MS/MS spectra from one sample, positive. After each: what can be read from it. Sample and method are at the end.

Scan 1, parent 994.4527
880.391;942, 879.387;106 = C42H55N8O13+, 620.275;999, 619.272;684, 592.281;143, 507.192;116, 506.188;152, 490.274;103, 377.190;380 = C28H25O+, 376.187;593, 359.120;228, 262.127;149, 261.123;450 = C14H17N2O3+, 244.093;109 = C9H14N3O5+, 234.132;173, 233.129;394 = C13H17N2O2+, 185.056;115 = C7H9N2O4+, 120.081;116 = C8H10N+
Likely formula C47H63N9O15 ([M+H]+, ion C47H64N9O15+). This scan alone may not settle the call. Retention 513 s.

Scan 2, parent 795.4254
567.322;867, 566.319;349 = C27H44N5O8+, 539.327;122, 468.254;615, 467.250;435, 440.258;138, 439.256;102, 355.169;206, 354.166;288, 330.185;61 = C23H24NO+, 329.182;85 = C14H25N4O5+, 231.117;340, 230.114;999 = C9H16N3O4+, 225.123;114 = C11H17N2O3+, 213.087;81 = C9H13N2O4+, 197.128;170 = C10H17N2O2+, 102.055;101 = C4H8NO2+, 86.096;307 = C5H12N+
Likely formula C36H58N8O12 ([M+H]+, ion C36H59N8O12+). Retention 514 s.

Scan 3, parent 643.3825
643.382;999 = C33H51N6O7+ precursor, 526.234;178, 512.287;199 = C27H38N5O5+, 489.307;128 = C26H41N4O5+, 484.292;81 = C26H38N5O4+, 469.212;187, 441.217;204, 356.128;394, 342.239;961 = C17H32N3O4+, 302.150;82 = C16H20N3O3+, 284.139;105 = C16H18N3O2+, 211.144;343 = C11H19N2O2+, 207.100;100 = C10H13N3O2+•, 191.082;147 = C10H11N2O2+, 183.149;482 = C10H19N2O+, 155.082;222 = C7H11N2O2+, 127.087;235 = C6H11N2O+, 86.096;118 = C5H12N+
[M+H]+ of C33H50N6O7; a weak lead is CCC(C)C(NC(=O)C1CCCN1C(=O)C(Cc1ccccc1)NC(=O)C1CCCN1C(=O)CN)C(=O)NC(CC(C)C)C(=O)O or something close to it. Class: Polypeptides. Retention 515 s.
Possible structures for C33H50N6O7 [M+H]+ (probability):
- CCC(C)C(NC(=O)C1CCCN1C(=O)C(Cc1ccccc1)NC(=O)C1CCCN1C(=O)CN)C(=O)NC(CC(C)C)C(=O)O (0.18)
- CCC(C)C(NC(=O)C(NC(=O)C1CCCN1C(=O)C(Cc1ccccc1)NC(=O)C1CCCN1C(=O)CN)C(C)CC)C(=O)O (0.10)
- CC(C)CC(NC(=O)C(CC(C)C)NC(=O)C1CCCN1C(=O)C(Cc1ccccc1)NC(=O)C1CCCN1C(=O)CN)C(=O)O (in silico) (0.03)
- other (0.69)

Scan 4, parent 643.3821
527.236;240 = C26H33N5O7+•, 513.290;323, 490.310;188 = C21H42N6O7+•, 470.215;257 = C24H30N4O6+•, 442.219;238, 357.131;335 = C16H17N6O4+, 356.127;270, 343.242;995 = C26H31+, 342.239;999 = C17H32N3O4+, 212.147;248, 211.144;490 = C11H19N2O2+, 191.082;126 = C10H11N2O2+, 184.153;254, 183.149;741 = C10H19N2O+, 155.082;403 = C7H11N2O2+, 127.087;332 = C6H11N2O+, 120.081;135 = C8H10N+, 86.096;259 = C5H12N+
[M+H]+ of C33H50N6O7; a weak lead is CCC(C)C(NC(=O)C1CCCN1C(=O)C(Cc1ccccc1)NC(=O)C1CCCN1C(=O)CN)C(=O)NC(CC(C)C)C(=O)O or something close to it. Class: Polypeptides. Retention 515 s.
Possible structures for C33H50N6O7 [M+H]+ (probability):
- CCC(C)C(NC(=O)C1CCCN1C(=O)C(Cc1ccccc1)NC(=O)C1CCCN1C(=O)CN)C(=O)NC(CC(C)C)C(=O)O (0.15)
- CCC(C)C(NC(=O)C(NC(=O)C1CCCN1C(=O)C(Cc1ccccc1)NC(=O)C1CCCN1C(=O)CN)C(C)CC)C(=O)O (0.08)
- CC(C)CC(NC(=O)C(CC(C)C)NC(=O)C1CCCN1C(=O)C(Cc1ccccc1)NC(=O)C1CCCN1C(=O)CN)C(=O)O (in silico) (0.03)
- other (0.74)

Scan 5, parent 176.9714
176.971;805 = CH7O6P2+ precursor, 158.961;999 = CH5O5P2+ loss of H2O, 98.984;499, 97.005;81 = CH6O3P+ loss of HPO3, 95.997;36, 78.994;56, 64.979;82, 50.999;67
Tentatively Medronic acid, O=P(O)(O)CP(=O)(O)O (CH6O6P2, [M+H]+). Class: Organic phosphonic acids and derivatives. Retention 515 s.
Possible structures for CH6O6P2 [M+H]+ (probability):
- Medronic acid, O=P(O)(O)CP(=O)(O)O (0.65)
- other (0.35)

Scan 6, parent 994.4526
994.452;999 = C47H64N9O15+ precursor, 879.389;567, 619.273;944 = C28H39N6O10+, 602.246;78, 601.263;85, 591.278;140, 506.188;162, 489.271;96, 478.194;72, 461.167;68, 376.187;555, 359.120;161, 279.134;73 = C14H19N2O4+, 261.123;385 = C14H17N2O3+, 244.093;81 = C9H14N3O5+, 233.129;354 = C13H17N2O2+, 136.076;79 = C8H10NO+, 120.081;84 = C8H10N+
Likely formula C47H63N9O15 ([M+H]+, ion C47H64N9O15+). Retention 516 s.

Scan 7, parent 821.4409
609.315;938, 608.312;586, 583.372;451 = C30H47N8O4+, 582.369;342, 552.293;803 = C28H38N7O5+, 551.291;698, 439.209;573 = C22H27N6O4+, 438.207;701 = C29H28NO3+, 437.203;470, 409.208;357, 387.250;359 = C20H31N6O2+, 386.248;396 = C27H32NO+, 385.245;400, 339.139;427, 216.143;401, 215.139;999 = C10H19N2O3+, 170.137;396, 169.134;825 = C9H17N2O+
Tentative composition C38H61N8O12+. Retention 516 s.
Possible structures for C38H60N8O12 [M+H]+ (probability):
- CC(C)CC(NC(=O)C(NC(=O)C1CCCN1C(=O)C(CCC(=O)O)NC(=O)C1CCC(=O)N1)C(C)C)C(=O)NCC(=O)N1CCCC1C(=O)NC(C(=O)O)C(C)C (in silico) (0.13)
- other (0.87)

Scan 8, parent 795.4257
566.319;938 = C27H44N5O8+, 538.323;117, 467.250;844, 439.255;214, 354.166;365, 326.171;65 = C15H24N3O5+, 230.114;999 = C9H16N3O4+, 225.124;129 = C11H17N2O3+, 197.129;140 = C10H17N2O2+, 148.096;62, 148.092;60, 148.087;69, 148.083;114, 148.078;111, 148.073;67, 148.069;72, 102.055;100 = C4H8NO2+, 86.096;244 = C5H12N+
Likely formula C36H58N8O12 ([M+H]+, ion C36H59N8O12+). Retention 517 s.

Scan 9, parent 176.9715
176.971;999 = CH7O6P2+ precursor, 158.961;914 = CH5O5P2+ loss of H2O, 116.995;26, 98.984;539, 97.005;106 = CH6O3P+ loss of HPO3, 95.997;28, 78.994;50, 66.994;19, 64.979;86, 50.999;66
Tentatively Medronic acid, O=P(O)(O)CP(=O)(O)O (CH6O6P2, [M+H]+). Class: Organic phosphonic acids and derivatives. Retention 518 s.
Possible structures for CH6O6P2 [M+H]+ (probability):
- Medronic acid, O=P(O)(O)CP(=O)(O)O (0.65)
- other (0.35)

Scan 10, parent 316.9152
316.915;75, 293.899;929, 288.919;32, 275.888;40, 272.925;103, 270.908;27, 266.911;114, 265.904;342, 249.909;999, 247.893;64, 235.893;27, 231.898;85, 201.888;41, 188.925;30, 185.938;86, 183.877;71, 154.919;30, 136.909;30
Reads as inorganic or metal-containing ion. Retention 519 s.

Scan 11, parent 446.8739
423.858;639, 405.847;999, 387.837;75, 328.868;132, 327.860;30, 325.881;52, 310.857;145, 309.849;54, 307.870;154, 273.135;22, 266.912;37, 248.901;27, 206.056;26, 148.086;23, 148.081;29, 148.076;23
Reads as inorganic or metal-containing ion. Retention 519 s.

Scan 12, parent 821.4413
821.446;135 = C38H61N8O12+ precursor, 607.309;999 = C28H43N6O9+, 581.366;427 = C28H49N6O7+, 572.660;58, 550.288;791 = C26H40N5O8+, 522.293;96 = C25H40N5O7+, 437.203;735, 409.208;519, 385.245;454, 367.234;162, 338.135;374 = C15H20N3O6+, 272.160;213 = C12H22N3O4+, 229.155;75 = C11H21N2O3+, 215.139;702 = C10H19N2O3+, 197.128;90 = C10H17N2O2+, 169.134;532 = C9H17N2O+, 155.082;92 = C7H11N2O2+, 127.087;117 = C6H11N2O+
Likely formula C38H60N8O12 ([M+H]+, ion C38H61N8O12+). Retention 519 s.
Possible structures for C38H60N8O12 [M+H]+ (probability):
- CC(C)CC(NC(=O)C(NC(=O)C1CCCN1C(=O)C(CCC(=O)O)NC(=O)C1CCC(=O)N1)C(C)C)C(=O)NCC(=O)N1CCCC1C(=O)NC(C(=O)O)C(C)C (in silico) (0.20)
- other (0.80)

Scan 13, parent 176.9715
176.971;999 = CH7O6P2+ precursor, 158.961;870 = CH5O5P2+ loss of H2O, 116.995;28, 98.984;544, 97.005;101 = CH6O3P+ loss of HPO3, 95.997;28, 78.994;57, 66.994;25, 64.979;96, 50.999;92
Tentatively Medronic acid, O=P(O)(O)CP(=O)(O)O (CH6O6P2, [M+H]+). Class: Organic phosphonic acids and derivatives. Retention 521 s.
Possible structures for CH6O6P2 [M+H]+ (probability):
- Medronic acid, O=P(O)(O)CP(=O)(O)O (0.65)
- other (0.35)

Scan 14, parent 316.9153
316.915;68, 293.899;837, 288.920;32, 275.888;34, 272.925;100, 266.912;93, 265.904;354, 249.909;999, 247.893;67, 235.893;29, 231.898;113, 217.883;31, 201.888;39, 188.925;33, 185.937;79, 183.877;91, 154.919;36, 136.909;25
Reads as inorganic or metal-containing ion. Retention 522 s.

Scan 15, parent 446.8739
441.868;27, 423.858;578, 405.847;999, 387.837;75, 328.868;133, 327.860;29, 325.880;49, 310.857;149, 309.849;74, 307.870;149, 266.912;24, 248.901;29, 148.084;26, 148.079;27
Reads as inorganic or metal-containing ion. Retention 522 s.

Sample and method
Organism: Escherichia coli
Acquired on: Orbitrap Fusion Lumos
Preparation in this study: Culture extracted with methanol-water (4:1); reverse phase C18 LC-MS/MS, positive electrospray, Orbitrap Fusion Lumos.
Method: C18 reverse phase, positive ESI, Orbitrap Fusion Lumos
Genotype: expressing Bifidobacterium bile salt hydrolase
Treatment: taurocholic acid and glycocholic acid
Bile acid set: conjugated (TG)
Material: bacterial culture
Extract: methanol-water (4:1)
Strain: BL21(DE3)
Title: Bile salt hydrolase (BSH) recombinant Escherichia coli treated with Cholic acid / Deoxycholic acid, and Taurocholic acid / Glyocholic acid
